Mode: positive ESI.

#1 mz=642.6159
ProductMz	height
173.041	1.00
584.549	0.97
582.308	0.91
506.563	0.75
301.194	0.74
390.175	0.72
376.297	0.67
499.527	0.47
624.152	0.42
Tentative composition C43H80NO2+. RT = 4427 s

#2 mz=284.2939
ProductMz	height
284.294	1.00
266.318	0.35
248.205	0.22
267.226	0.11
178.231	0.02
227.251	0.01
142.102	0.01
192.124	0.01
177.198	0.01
Tentative composition C18H38NO+. RT = 4436 s

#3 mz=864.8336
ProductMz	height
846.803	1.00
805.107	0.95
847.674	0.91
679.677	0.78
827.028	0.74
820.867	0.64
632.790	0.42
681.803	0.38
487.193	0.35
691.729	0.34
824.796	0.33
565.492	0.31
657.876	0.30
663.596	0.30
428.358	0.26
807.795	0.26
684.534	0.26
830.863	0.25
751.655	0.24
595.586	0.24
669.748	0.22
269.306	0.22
Tentative composition C55H110NO5+. RT = 4397 s

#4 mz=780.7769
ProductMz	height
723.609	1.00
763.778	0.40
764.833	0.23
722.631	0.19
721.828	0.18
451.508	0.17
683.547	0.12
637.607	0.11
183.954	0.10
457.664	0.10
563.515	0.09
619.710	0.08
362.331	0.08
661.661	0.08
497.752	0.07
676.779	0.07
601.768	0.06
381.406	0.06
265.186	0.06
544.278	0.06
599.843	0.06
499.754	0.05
Tentative composition C50H102NO4+. A better scan would help confirm this. RT = 4403 s

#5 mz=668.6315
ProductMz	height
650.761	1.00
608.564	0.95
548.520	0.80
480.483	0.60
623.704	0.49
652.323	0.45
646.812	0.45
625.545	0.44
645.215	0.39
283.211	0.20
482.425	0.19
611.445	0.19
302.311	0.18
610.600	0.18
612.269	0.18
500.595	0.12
Tentative composition C45H82NO2+. A better scan would help confirm this. RT = 4416 s

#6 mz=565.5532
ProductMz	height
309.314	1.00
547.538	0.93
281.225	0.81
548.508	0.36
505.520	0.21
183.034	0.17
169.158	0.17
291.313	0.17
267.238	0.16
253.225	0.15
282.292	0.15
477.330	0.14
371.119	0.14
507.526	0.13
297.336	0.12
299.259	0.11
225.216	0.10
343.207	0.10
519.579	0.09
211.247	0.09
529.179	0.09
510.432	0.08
Tentative composition C37H73O3+. RT = 4406 s

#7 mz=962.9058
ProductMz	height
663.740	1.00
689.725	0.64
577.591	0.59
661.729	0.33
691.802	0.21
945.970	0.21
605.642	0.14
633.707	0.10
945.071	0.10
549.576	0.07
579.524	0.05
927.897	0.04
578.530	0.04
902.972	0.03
Tentative composition C61H120NO6+. RT = 4446 s

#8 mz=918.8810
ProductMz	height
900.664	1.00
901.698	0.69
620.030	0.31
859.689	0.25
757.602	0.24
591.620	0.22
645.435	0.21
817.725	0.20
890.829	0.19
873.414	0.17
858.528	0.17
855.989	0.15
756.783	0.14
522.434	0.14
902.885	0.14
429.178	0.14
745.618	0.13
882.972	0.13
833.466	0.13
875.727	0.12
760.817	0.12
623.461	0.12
Tentative composition C59H116NO5+. A better scan would help confirm this. RT = 4431 s

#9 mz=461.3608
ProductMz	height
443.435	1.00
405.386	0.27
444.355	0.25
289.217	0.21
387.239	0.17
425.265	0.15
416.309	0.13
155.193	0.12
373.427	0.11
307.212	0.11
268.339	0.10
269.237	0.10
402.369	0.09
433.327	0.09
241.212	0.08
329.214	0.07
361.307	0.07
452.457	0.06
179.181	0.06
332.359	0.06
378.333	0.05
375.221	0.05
The ion is C29H49O4+. A better scan would help confirm this. Much of the strong signal is not assigned to this ion. RT = 4422 s

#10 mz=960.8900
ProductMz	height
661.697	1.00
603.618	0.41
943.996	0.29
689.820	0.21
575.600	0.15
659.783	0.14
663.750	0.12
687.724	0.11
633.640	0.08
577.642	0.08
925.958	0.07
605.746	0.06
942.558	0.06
Tentative composition C61H118NO6+. A better scan would help confirm this. RT = 4412 s

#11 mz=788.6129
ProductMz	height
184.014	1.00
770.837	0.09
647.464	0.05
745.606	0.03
Tentative composition C44H87NO8P+. A better scan would help confirm this. Estimated probability 0.67. RT = 4442 s.
Peak formulas, by exact mass: 647.464 = C35H68O8P+

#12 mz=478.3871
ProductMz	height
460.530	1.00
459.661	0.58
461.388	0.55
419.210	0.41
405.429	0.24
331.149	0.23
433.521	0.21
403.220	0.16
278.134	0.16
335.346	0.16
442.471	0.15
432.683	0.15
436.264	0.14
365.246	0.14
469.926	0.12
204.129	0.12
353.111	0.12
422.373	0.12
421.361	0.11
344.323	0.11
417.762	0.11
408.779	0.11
Tentative composition C29H52NO4+. RT = 4391 s

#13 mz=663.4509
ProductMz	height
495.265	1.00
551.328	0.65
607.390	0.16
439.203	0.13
Likely Tris(2,4-di-tert-butylphenyl)phosphate, CC(C)(C)c1ccc(OP(=O)(Oc2ccc(C(C)(C)C)cc2C(C)(C)C)Oc2ccc(C(C)(C)C)cc2C(C)(C)C)c(C(C)(C)C)c1 (C42H63O4P, [M+H]+). Class: Organic phosphoric acids and derivatives. Estimated probability 0.80. RT = 4434 s.
Chance of each structure for C42H63O4P [M+H]+: Tris(2,4-di-tert-butylphenyl)phosphate, CC(C)(C)c1ccc(OP(=O)(Oc2ccc(C(C)(C)C)cc2C(C)(C)C)Oc2ccc(C(C)(C)C)cc2C(C)(C)C)c(C(C)(C)C)c1 (0.80); tris(3,5-ditert-butylphenyl) phosphate, CC(C)(C)c1cc(OP(=O)(Oc2cc(C(C)(C)C)cc(C(C)(C)C)c2)Oc2cc(C(C)(C)C)cc(C(C)(C)C)c2)cc(C(C)(C)C)c1 (0.04); something else (0.16)
Peak formulas, by exact mass: 439.203 = C26H32O4P+; 495.265 = C30H40O4P+; 551.328 = C34H48O4P+; 607.390 = C38H56O4P+

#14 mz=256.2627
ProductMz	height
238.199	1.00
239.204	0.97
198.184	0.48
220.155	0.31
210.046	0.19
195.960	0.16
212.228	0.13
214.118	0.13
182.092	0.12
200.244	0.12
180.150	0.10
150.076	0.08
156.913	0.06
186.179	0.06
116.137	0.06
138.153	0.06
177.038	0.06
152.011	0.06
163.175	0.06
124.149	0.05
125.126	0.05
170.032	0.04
Tentative composition C16H34NO+. RT = 4450 s

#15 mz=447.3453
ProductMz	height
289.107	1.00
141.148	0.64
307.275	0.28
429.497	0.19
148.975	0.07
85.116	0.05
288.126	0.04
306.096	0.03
Tentative composition C28H47O4+. A better scan would help confirm this. Much of the strong signal is not assigned to this ion. RT = 4394 s

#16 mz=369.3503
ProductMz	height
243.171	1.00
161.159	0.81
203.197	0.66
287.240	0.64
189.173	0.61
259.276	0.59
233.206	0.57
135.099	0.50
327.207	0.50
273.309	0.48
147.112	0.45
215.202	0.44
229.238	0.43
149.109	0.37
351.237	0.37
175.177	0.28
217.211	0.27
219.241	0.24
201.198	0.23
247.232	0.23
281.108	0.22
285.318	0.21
The ion is C27H45+. A better scan would help confirm this. Much of the strong signal is not assigned to this ion. RT = 4453 s

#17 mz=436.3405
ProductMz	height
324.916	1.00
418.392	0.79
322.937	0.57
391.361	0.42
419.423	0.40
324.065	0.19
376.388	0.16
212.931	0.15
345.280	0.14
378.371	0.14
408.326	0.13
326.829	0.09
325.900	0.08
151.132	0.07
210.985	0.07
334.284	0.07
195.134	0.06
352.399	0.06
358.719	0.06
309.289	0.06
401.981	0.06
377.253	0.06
Tentative composition C26H46NO4+. Much of the strong signal is not assigned to this ion. RT = 4421 s

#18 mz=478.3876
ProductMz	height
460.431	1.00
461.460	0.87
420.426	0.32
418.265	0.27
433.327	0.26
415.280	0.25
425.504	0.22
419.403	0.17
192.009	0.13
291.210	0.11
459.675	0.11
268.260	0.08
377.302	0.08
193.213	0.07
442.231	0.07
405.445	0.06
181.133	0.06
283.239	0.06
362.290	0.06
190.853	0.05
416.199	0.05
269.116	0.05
Tentative composition C29H52NO4+. A better scan would help confirm this. RT = 4451 s

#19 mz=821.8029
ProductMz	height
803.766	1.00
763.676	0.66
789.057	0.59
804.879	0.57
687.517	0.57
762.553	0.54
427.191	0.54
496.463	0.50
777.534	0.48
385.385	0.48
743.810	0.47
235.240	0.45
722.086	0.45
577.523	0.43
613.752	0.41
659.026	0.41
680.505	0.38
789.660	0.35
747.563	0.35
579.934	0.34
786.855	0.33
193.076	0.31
Tentative composition C52H105N2O4+. This ion alone may not settle the call. RT = 4411 s

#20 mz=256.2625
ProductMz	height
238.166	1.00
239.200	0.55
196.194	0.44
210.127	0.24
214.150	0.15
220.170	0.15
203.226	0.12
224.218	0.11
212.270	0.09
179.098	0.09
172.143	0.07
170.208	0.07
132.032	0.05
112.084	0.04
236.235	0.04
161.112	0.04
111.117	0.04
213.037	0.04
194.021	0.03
Tentative composition C16H34NO+. A better scan would help confirm this. RT = 4390 s

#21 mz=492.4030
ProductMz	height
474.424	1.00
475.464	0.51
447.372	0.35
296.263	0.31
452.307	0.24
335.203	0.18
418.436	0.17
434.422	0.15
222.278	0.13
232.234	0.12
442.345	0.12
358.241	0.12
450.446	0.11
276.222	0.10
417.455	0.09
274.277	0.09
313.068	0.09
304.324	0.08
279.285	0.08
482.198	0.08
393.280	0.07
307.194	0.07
Tentative composition C30H54NO4+. A better scan would help confirm this. RT = 4392 s

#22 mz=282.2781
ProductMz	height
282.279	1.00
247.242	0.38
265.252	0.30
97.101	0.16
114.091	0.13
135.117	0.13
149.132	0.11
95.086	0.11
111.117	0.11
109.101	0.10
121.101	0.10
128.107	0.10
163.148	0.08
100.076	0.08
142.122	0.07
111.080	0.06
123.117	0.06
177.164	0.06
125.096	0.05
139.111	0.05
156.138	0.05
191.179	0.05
A weak lead: FA 18:1 amide, C18H35NO, [M+H]+. Estimated probability 0.53. RT = 4439 s.
Peak formulas, by exact mass: 95.086 = C7H11+; 97.101 = C7H13+; 100.076 = C5H10NO+; 109.101 = C8H13+; 111.080 = C7H11O+; 111.117 = C8H15+; 114.091 = C6H12NO+; 121.101 = C9H13+; 123.117 = C9H15+; 125.096 = C8H13O+; 128.107 = C7H14NO+; 135.117 = C10H15+; 139.111 = C9H15O+; 142.122 = C8H16NO+; 149.132 = C11H17+; 156.138 = C9H18NO+; 247.242 = C18H31+; 265.252 = C18H33O+; 282.279 = C18H36NO+ precursor

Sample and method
Sample origin: Mus musculus
Acquired on: LTQ Orbitrap Velos
Treatment: West Nile virus E218A mutant
Time: 2 days
Method: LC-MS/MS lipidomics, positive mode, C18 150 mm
Extract: MPLEx chloroform/methanol, lipid phase
Strain: C57BL/6J
Material: brain cortex
Dataset: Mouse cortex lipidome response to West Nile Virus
Tags: omics, lipidomics, WNV
